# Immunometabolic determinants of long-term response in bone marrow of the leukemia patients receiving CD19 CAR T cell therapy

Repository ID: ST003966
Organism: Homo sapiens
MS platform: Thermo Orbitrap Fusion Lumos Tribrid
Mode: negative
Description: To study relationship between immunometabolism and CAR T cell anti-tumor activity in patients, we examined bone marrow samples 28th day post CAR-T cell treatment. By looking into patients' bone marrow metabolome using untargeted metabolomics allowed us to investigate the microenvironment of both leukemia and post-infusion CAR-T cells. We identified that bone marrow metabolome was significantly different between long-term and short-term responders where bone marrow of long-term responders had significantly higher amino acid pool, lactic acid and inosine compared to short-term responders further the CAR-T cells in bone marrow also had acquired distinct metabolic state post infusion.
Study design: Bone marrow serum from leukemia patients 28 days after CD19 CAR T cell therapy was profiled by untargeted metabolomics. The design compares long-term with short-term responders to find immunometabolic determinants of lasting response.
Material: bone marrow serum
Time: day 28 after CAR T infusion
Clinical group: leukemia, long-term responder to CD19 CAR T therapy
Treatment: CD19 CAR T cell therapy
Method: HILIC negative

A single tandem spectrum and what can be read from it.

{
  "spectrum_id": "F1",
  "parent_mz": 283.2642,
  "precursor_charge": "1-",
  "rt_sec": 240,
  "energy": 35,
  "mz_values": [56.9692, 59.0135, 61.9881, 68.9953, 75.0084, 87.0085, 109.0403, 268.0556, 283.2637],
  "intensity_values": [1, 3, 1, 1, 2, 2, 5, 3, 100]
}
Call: Ion formula probably C18H35O2-.
